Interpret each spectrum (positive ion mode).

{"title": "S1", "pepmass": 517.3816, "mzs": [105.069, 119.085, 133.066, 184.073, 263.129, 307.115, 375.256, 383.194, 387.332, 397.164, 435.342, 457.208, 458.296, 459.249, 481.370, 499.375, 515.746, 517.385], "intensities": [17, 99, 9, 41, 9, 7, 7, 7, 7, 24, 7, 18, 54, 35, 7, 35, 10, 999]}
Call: By mass alone: 119.085 C9H11+, 105.069 C8H9+. No formula scored well. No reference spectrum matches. Eluted at 1.9 min.

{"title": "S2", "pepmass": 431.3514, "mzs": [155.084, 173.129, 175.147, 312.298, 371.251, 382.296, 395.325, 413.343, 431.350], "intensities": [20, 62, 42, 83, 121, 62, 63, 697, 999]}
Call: Candidate ion formulas, none certain: C28H47O3+ (score 0.79, explains 41%). If right, neutral C28H46O3, [M+H]+. Assuming C28H47O3+: fragments: 413.343 C28H45O2+, 175.147 C13H19+. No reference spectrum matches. Eluted at 2.1 min.

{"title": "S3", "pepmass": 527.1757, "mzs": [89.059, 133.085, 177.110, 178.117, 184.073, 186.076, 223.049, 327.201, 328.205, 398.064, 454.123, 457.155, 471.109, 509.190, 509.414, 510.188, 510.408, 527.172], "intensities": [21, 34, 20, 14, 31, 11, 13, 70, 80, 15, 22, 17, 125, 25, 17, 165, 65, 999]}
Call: Neutral losses: C4H8 to 471.109. By mass alone: 89.059 C4H9O2+. No formula scored well. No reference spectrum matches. Eluted at 2.2 min.

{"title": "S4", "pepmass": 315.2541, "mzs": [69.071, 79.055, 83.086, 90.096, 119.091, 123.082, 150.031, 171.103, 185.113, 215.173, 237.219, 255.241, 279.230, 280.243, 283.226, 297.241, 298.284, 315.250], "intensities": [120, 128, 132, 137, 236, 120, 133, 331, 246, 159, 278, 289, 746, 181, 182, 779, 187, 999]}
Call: Neutral losses: H2O to 297.241, CH4O to 283.226, 2 H2O to 279.230. Fragment formulas: 297.241 C18H33O3+, 279.230 C18H31O2+. Likely formula C18H34O4 ([M+H]+, ion C18H35O4+). Eluted at 2.4 min.

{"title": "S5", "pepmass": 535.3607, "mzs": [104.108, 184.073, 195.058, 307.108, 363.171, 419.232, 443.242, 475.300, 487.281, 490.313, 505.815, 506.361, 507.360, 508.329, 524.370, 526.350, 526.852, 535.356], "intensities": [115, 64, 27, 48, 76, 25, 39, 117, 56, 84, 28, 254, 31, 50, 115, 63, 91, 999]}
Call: By mass alone: 104.108 C5H14NO+. No formula scored well. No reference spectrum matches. Eluted at 2.5 min.

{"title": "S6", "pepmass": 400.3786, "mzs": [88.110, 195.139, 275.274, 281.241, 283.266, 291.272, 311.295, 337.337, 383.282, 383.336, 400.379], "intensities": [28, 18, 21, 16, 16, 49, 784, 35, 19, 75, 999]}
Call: Candidate ion formulas, none certain: C24H50NO3+ (score 0.37, explains 33%). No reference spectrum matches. Eluted at 3.2 min.

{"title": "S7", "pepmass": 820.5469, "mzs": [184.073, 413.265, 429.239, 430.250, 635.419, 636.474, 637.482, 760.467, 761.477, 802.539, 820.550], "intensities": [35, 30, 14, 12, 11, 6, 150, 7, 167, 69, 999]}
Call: Main product ions: 802.539 C44H78NNaO8P+, 761.477 C41H71NaO9P+. Likely the lipid PC 36:4;O (C44H80NO9P, [M+Na]+). Eluted at 4.1 min.

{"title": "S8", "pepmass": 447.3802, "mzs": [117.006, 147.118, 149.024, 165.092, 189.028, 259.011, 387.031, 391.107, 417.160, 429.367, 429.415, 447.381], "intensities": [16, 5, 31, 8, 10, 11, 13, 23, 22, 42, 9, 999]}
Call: Neutral losses: H2O to 429.367. By mass alone: 165.092 C10H13O2+, 147.118 C11H15+. No formula scored well. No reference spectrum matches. Eluted at 4.4 min.

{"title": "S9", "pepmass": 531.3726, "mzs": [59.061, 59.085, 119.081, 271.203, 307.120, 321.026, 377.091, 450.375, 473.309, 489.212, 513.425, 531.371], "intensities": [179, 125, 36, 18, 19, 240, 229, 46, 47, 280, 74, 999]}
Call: By mass alone: 119.081 C4H11N2O2+, 59.085 C4H11+, 59.061 C2H7N2+. No formula scored well. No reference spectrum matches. Eluted at 4.6 min.

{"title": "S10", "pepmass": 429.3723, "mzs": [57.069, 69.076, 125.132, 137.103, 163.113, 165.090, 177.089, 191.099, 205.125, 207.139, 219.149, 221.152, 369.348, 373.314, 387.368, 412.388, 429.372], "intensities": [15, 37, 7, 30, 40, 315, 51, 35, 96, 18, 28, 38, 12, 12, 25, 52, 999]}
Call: Best ion formula, uncertain: C29H49O2+. The call may need more than this one scan. Eluted at 5.2 min.
Possible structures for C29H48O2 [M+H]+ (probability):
  CCC(CCC(C)C1CCC2C3C(=O)C=C4CC(O)CCC4(C)C3CCC12C)C(C)C, p=0.22
  Stigmastane-3,6-dione, CCC(CCC(C)C1CCC2C3CC(=O)C4CC(=O)CCC4(C)C3CCC12C)C(C)C, p=0.03
  CCC(CCC(C)C1CCC2C3C(C=O)=C4CC(O)CCC4(C)C3CCC12C)C(C)C, p=0.03
  something else, p=0.72

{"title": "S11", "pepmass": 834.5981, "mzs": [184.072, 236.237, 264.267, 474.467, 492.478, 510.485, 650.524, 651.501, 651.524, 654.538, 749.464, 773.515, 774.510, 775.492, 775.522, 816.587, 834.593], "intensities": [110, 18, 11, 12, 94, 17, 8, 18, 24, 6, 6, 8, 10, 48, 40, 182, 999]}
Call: Neutral losses: H2O to 816.587, C3H9N to 775.522. No formula scored well. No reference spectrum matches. Eluted at 5.2 min.

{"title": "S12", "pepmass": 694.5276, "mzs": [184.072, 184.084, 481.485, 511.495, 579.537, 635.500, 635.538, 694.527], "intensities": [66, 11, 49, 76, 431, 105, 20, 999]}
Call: Reads as inorganic or metal-containing ion. Eluted at 5.5 min.

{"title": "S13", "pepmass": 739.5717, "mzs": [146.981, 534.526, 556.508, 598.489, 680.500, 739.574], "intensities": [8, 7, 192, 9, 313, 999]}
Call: Likely formula C40H81N2O6P ([M+Na]+, ion C40H81N2NaO6P+). Class: Sphingolipids. Eluted at 6.2 min.

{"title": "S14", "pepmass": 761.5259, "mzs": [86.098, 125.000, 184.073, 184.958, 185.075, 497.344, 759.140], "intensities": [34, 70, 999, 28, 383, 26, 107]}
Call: Likely the lipid SM 38:8;O3 (C43H73N2O7P, [M+H]+). Eluted at 6.8 min.

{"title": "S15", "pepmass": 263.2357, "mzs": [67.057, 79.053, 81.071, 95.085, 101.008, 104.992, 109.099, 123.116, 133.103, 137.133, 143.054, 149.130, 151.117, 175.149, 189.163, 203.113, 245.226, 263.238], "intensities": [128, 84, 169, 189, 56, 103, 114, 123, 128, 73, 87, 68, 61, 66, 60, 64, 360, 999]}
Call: By mass alone: 123.116 C9H15+. No formula scored well. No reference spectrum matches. Eluted at 7.7 min.

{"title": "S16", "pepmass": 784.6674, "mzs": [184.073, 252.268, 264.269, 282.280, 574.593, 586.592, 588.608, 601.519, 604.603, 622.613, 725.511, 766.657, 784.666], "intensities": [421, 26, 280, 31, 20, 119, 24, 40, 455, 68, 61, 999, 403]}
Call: Neutral losses: H2O to 766.657, C6H12O6 to 604.603. No formula scored well. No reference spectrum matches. Eluted at 7.9 min.

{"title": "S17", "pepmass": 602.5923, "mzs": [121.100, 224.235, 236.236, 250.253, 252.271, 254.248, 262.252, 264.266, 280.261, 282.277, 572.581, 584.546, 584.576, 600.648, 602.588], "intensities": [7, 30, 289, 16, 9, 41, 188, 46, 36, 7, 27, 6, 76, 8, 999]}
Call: Tentatively the lipid Cer 40:2;O2 (C40H77NO3, [M+H-H2O]+). Eluted at 8.0 min.

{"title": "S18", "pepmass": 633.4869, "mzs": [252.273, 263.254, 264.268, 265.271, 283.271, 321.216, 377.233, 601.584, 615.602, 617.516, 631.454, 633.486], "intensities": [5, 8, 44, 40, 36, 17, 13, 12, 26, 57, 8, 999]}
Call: Best ion formula, uncertain: C37H70KO5+. This ion alone may not settle the call. Eluted at 8.1 min.

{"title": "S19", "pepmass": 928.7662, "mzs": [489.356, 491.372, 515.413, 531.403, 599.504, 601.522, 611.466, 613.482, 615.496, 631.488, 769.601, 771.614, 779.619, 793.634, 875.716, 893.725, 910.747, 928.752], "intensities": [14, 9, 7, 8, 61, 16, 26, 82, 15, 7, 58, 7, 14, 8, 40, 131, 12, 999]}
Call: Neutral losses: H2O + NH3 to 893.725. Best ion formula, uncertain: C57H102NO8+. Eluted at 8.3 min.

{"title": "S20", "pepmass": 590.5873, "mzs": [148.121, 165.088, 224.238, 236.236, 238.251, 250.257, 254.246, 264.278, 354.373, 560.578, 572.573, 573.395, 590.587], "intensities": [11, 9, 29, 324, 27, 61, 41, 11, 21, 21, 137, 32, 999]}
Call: Neutral losses: H2O to 572.573. Assigned ions: 572.573 C39H74NO+, 254.246 C16H32NO+, 236.236 C16H30N+, 224.238 C15H30N+. Tentatively the lipid Cer 39:1;O2 (C39H77NO3, [M+H-H2O]+). Eluted at 8.3 min.

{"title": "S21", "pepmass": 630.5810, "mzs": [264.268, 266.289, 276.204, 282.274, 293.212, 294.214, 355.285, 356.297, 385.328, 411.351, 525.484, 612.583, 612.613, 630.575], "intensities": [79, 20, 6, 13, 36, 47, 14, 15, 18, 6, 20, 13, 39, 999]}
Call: The ion is C39H77NNaO3+. This ion alone may not settle the call. Eluted at 8.3 min.

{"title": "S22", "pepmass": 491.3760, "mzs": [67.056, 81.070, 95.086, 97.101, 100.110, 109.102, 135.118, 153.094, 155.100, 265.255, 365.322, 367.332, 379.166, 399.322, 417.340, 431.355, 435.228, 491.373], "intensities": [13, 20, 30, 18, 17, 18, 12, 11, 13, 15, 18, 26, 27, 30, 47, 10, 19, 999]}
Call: By mass alone: 109.102 C8H13+, 97.101 C7H13+, 95.086 C7H11+, 81.070 C6H9+. No formula scored well. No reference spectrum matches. Eluted at 8.8 min.

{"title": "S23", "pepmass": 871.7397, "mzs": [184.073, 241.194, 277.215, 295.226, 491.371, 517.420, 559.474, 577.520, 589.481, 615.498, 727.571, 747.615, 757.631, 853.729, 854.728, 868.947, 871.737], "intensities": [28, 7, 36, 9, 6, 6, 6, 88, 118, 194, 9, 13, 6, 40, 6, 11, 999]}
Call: Neutral losses: H2O to 853.729. Best ion formula, uncertain: C55H99O7+. Eluted at 8.8 min.

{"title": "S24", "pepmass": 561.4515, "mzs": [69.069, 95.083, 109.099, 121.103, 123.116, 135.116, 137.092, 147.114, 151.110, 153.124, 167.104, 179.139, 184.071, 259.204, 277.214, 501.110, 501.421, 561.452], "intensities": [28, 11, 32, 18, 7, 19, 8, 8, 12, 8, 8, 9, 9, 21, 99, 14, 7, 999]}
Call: By mass alone: 135.116 C10H15+, 123.116 C9H15+. No formula scored well. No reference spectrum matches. Eluted at 9.1 min.

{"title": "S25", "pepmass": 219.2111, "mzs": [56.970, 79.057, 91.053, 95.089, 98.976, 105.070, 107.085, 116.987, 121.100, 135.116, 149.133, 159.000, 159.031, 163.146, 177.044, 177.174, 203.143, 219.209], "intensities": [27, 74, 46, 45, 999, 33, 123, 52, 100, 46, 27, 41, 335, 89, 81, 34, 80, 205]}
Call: Best ion formula, uncertain: C16H27+. The call may need more than this one scan. Some main peaks are unassigned, so the spectrum may be mixed. Eluted at 9.2 min.

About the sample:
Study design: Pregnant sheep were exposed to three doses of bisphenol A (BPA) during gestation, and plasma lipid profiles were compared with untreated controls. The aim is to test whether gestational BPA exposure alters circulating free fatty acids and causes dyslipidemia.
Sample: run type: pooled QC
Study: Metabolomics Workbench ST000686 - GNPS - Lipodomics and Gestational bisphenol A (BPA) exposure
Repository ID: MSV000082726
